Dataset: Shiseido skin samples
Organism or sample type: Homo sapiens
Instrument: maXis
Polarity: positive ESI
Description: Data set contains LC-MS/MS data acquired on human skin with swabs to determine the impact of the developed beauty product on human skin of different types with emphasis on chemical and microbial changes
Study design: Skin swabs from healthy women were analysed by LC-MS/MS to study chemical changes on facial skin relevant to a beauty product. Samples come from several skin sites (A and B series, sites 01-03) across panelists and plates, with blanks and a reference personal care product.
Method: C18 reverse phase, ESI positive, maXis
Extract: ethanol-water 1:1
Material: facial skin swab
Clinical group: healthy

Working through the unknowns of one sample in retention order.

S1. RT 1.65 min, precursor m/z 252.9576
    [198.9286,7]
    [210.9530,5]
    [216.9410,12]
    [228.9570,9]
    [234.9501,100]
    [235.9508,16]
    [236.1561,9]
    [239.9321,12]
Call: Reads as inorganic or metal-containing ion. Confidence 0.80.

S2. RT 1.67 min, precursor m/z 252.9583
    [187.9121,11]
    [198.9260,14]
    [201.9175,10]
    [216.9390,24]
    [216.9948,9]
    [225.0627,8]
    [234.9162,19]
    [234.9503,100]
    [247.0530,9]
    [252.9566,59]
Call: Reads as inorganic or metal-containing ion. Confidence 0.80.

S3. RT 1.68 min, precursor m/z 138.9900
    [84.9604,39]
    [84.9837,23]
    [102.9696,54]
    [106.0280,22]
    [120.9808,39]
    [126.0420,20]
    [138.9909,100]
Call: Probably not a sample metabolite as such: calcium adduct ion, CaCH7O5+. A better scan would help confirm this. Confidence 0.79.

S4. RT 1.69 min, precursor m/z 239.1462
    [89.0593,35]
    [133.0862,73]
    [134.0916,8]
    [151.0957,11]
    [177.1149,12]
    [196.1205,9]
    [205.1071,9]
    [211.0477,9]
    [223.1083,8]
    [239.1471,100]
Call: [M+H]+ of C10H22O6, probably pentaethylene glycol, OCCOCCOCCOCCOCCO. Confidence 0.84.
Candidates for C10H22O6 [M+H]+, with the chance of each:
pentaethylene glycol, OCCOCCOCCOCCOCCO 84%
other 16%
Fragment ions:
89.0593: C4H9O2+ (*CCOCCO)
133.0862: C6H13O3+ (*CCOCCOCCO)
151.0957: C6H15O4+ (*OCCOCCOCCO)
205.1071: C9H17O5+ (loss of CH6O)
239.1471: C10H23O6+ precursor

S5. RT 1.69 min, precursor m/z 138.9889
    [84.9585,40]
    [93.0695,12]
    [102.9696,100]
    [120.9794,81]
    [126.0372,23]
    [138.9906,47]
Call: Reads as inorganic or metal-containing ion. A better scan would help confirm this. Confidence 0.77.

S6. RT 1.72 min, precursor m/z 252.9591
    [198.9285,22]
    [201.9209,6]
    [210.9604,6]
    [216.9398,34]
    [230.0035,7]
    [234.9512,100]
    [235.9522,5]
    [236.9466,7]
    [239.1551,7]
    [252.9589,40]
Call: Reads as inorganic or metal-containing ion. Confidence 0.80.

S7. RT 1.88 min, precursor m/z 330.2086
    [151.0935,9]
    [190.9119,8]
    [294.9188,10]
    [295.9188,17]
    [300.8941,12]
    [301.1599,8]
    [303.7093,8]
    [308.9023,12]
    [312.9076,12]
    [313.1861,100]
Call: Best ion formula, uncertain: C20H28NO3+. A better scan would help confirm this.

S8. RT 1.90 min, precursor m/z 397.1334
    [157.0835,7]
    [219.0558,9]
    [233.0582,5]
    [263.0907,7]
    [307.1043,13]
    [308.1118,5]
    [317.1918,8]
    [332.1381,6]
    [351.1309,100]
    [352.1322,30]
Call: Precursor loses CH2O2 to 351.1309. Formula candidates: C20H21N4O3S+, score 0.25.

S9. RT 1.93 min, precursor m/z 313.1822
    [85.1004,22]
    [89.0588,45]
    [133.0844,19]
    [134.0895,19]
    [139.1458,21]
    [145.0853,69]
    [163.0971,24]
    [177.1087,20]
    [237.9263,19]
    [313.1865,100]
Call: Likely formula C13H28O8 ([M+H]+, ion C13H29O8+). Likely class: Glycerolipids. A better scan would help confirm this. Confidence 0.87.
Candidates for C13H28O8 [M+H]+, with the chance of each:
OCCOCCOCCOCC(O)COCCOCCO (in silico) 8%
pentaerythritol ethoxylate (3/4 EO/OH), OCCOCC(COCCO)(COCCO)COCCO 5%
other 87%
Fragment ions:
85.1004: C6H13+
89.0588: C4H9O2+
133.0844: C6H13O3+ (loss of C7H16O5)
145.0853: C7H13O3+ (loss of C6H16O5)
163.0971: C7H15O4+ (loss of C6H14O4)
313.1865: C13H29O8+ precursor

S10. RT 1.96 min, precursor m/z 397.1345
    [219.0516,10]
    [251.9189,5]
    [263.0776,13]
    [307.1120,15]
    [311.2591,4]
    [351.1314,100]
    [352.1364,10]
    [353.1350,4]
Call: Precursor loses CH2O2 to 351.1314. Formula candidates: C20H21N4O3S+, score 0.10.

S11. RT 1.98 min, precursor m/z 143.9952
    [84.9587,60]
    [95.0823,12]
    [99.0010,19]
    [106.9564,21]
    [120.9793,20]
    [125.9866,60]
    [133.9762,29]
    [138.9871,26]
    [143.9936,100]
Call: Reads as inorganic or metal-containing ion. Confidence 0.80.

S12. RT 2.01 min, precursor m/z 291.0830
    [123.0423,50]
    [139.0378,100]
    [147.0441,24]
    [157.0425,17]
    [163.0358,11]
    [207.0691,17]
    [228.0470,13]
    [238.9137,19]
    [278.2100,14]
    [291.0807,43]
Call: Likely formula C15H14O6 ([M+H]+, ion C15H15O6+). Likely class: Flavonoids. A better scan would help confirm this. Confidence 0.76.
Candidates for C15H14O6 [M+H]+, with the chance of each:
epicatechin, Oc1cc(O)c2c(c1)OC(c1ccc(O)c(O)c1)C(O)C2 20%
2-(2,3-dihydroxyphenyl)-3,4-dihydro-2H-chromene-3,5,7-triol, Oc1cc(O)c2c(c1)OC(c1cccc(O)c1O)C(O)C2 9%
other 71%
Fragment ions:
123.0423: C7H7O2+ (loss of C8H8O4)
139.0378: C7H7O3+ (loss of C8H8O3)
147.0441: C9H7O2+ (loss of C6H8O4)

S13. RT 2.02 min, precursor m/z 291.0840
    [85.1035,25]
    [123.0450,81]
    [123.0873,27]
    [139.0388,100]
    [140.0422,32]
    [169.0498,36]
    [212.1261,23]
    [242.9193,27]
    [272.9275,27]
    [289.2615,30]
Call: Composition C15H15O6+; not identified further. A better scan would help confirm this.

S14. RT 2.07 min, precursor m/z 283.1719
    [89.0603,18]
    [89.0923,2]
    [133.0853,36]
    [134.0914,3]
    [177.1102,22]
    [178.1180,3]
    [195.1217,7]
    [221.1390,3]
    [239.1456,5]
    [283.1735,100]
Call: Best ion formula, uncertain: C12H27O7+. Confidence 0.80.
Candidates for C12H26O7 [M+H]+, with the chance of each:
Hexaethylene glycol, OCCOCCOCCOCCOCCOCCO 42%
other 58%
Fragment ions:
89.0603: C4H9O2+ (loss of C8H18O5)
133.0853: C6H13O3+ (loss of C6H14O4)
195.1217: C8H19O5+ (loss of C4H8O2)
221.1390: C10H21O5+ (loss of C2H6O2)
283.1735: C12H27O7+ precursor

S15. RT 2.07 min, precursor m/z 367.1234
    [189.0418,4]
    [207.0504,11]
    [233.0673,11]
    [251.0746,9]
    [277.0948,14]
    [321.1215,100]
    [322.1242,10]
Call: Formula candidates: C14H23O11+, score 0.75; C15H19N4O7+, score 0.12. Top candidate: [M+H]+ of C14H22O11. Under C14H23O11+: fragments: 321.1215 C13H21O9+, 277.0948 C11H17O8+, 251.0746 C9H15O8+, 233.0673 C9H13O7+, 207.0504 C7H11O7+, 189.0418 C7H9O6+.

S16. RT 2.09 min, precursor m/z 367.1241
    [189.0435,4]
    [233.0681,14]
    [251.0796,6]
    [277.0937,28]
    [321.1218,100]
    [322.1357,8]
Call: Formula candidates: C15H19N4O7+, score 0.14.

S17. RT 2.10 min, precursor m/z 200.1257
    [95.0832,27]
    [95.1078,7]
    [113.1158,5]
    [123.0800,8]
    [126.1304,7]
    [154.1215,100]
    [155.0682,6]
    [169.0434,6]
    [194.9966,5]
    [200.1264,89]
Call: Likely formula C10H17NO3 ([M+H]+, ion C10H18NO3+). Likely class: Carboxylic acids and derivatives. A better scan would help confirm this. Confidence 0.91.
Candidates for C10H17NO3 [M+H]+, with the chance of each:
4-(acetamidomethyl)cyclohexane-1-carboxylic acid, CC(=O)NCC1CCC(C(=O)O)CC1 25%
1-acetamido-4-methylcyclohexane-1-carboxylic acid, CC(=O)NC1(C(=O)O)CCC(C)CC1 6%
2-acetamido-2-cyclohexylacetic acid, CC(=O)NC(C(=O)O)C1CCCCC1 5%
other 64%
Fragment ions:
123.0800: C8H11O+ (loss of C2H7NO2)
154.1215: C9H16NO+ (loss of CH2O2)
200.1264: C10H18NO3+ precursor

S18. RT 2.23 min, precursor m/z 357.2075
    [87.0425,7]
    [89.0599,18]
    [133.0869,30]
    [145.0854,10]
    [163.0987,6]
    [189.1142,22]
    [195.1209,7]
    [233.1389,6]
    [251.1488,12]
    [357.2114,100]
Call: By mass alone: 89.0599 C4H9O2+, 87.0425 C4H7O2+.

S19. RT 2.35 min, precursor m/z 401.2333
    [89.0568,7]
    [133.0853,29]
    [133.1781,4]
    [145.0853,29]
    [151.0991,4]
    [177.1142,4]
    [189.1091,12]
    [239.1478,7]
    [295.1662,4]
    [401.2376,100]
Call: Likely formula C17H36O10 ([M+H]+, ion C17H37O10+). A better scan would help confirm this. Confidence 0.89.
Fragment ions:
133.0853: C6H13O3+
145.0853: C7H13O3+
177.1142: C8H17O4+
239.1478: C10H23O6+ (loss of C7H14O4)
401.2376: C17H37O10+ precursor

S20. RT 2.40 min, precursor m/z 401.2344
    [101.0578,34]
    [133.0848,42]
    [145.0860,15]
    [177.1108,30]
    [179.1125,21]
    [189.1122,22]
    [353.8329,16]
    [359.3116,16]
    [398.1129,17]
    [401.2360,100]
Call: Composition C17H37O10+; not identified further. A better scan would help confirm this.

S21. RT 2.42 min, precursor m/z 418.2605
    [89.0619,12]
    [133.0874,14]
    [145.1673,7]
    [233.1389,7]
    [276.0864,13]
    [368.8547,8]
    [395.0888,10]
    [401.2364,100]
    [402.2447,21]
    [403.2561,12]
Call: Best ion formula, uncertain: C17H40NO10+. A better scan would help confirm this. Confidence 0.67.
Fragment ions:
133.0874: C6H13O3+
401.2364: C17H37O10+ (loss of NH3)

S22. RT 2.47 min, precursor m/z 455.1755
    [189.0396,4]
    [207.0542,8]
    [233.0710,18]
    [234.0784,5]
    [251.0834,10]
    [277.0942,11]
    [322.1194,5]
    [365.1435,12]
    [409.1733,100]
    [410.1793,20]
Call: Reads as metal adduct ion. Confidence 0.56.

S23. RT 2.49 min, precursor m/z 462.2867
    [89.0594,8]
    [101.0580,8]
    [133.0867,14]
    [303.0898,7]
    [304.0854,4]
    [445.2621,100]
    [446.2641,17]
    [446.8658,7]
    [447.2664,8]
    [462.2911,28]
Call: Best ion formula, uncertain: C19H44NO11+. This ion alone may not settle the call. Confidence 0.71.
Fragment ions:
89.0594: C4H9O2+
101.0580: C5H9O2+
133.0867: C6H13O3+
445.2621: C19H41O11+ (loss of NH3)
462.2911: C19H44NO11+ precursor

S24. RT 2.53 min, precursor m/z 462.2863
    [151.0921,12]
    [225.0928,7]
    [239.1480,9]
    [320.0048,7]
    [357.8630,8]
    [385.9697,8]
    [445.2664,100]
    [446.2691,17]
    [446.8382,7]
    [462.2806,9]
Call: Likely formula C19H40O11 ([M+NH4]+, ion C19H44NO11+). A better scan would help confirm this. Confidence 0.81.
Fragment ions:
225.0928: C15H13O2+
239.1480: C10H23O6+
445.2664: C19H41O11+ (loss of NH3)

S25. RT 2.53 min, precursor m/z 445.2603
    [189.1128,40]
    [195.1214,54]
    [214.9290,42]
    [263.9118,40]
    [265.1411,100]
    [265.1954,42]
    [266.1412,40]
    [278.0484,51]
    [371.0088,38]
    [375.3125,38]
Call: Best ion formula, uncertain: C19H41O11+. A better scan would help confirm this. Much of the strong signal is not assigned to this ion.

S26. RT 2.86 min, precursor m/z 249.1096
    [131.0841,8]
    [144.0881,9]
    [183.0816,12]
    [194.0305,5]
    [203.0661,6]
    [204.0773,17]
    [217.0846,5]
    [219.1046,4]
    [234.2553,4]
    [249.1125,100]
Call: Composition C14H17O4+; not identified further. A better scan would help confirm this. Confidence 0.93.
Fragment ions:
131.0841: C10H11+ (loss of C4H6O4)
183.0816: C13H11O+ (loss of CH6O3)
217.0846: C13H13O3+ (loss of CH4O)
249.1125: C14H17O4+ precursor

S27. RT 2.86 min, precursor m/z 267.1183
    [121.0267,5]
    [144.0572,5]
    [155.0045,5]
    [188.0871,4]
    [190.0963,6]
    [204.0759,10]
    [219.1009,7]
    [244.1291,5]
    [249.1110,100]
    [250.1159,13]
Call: Formula candidates: C12H20NaO5+, score 0.36; C9H19N2O7+, score 0.27.

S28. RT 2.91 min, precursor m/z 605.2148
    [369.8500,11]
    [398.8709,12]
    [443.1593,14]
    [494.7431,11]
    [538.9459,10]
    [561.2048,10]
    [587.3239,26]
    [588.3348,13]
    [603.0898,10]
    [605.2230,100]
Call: Best ion formula, uncertain: C28H38NaO13+. A better scan would help confirm this.

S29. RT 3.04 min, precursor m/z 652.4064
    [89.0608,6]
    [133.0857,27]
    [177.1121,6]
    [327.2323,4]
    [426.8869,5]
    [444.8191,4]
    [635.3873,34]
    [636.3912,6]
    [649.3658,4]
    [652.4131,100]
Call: [M+NH4]+ of C28H58O15, probably HO-PEG14-OH, OCCOCCOCCOCCOCCOCCOCCOCCOCCOCCOCCOCCOCCOCCO. Confidence 0.85.
Candidates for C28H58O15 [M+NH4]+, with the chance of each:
HO-PEG14-OH, OCCOCCOCCOCCOCCOCCOCCOCCOCCOCCOCCOCCOCCOCCO 85%
other 15%
Fragment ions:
89.0608: C4H9O2+ (*CCOCCO)
133.0857: C6H13O3+ (*CCOCCOCCO)
177.1121: C8H17O4+ (*CCOCCOCCOCCO)
327.2323: C22H31O2+
635.3873: C28H59O15+ (loss of NH3)
652.4131: C28H62NO15+ precursor

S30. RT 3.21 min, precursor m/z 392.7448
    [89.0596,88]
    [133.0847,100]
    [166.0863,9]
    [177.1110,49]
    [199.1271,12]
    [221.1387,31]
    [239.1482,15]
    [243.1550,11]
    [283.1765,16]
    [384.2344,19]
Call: By mass alone: 89.0596 C4H9O2+.

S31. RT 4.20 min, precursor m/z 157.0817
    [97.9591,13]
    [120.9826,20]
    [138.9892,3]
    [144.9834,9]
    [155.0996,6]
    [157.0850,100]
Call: Best ion formula, uncertain: C6H14NaO3+. A better scan would help confirm this.

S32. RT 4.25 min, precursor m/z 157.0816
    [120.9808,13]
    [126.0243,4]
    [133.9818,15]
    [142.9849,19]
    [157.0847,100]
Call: Best ion formula, uncertain: C6H14NaO3+. A better scan would help confirm this.

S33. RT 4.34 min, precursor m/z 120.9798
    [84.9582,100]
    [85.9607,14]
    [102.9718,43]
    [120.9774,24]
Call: Probably not a sample metabolite as such: calcium adduct ion, CaCH5O4+. A better scan would help confirm this. Confidence 0.79.

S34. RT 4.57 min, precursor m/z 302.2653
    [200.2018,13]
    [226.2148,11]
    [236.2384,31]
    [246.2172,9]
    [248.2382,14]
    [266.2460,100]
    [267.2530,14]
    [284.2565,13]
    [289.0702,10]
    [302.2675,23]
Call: Best ion formula, uncertain: C17H36NO3+. A better scan would help confirm this. Confidence 0.75.
Fragment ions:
200.2018: C12H26NO+ (loss of C5H10O2)
226.2148: C14H28NO+ (loss of C3H8O2)
236.2384: C16H30N+ (loss of CH6O3)
248.2382: C17H30N+ (loss of 3 H2O)
266.2460: C17H32NO+ (loss of 2 H2O)
284.2565: C17H34NO2+ (loss of H2O)
302.2675: C17H36NO3+ precursor
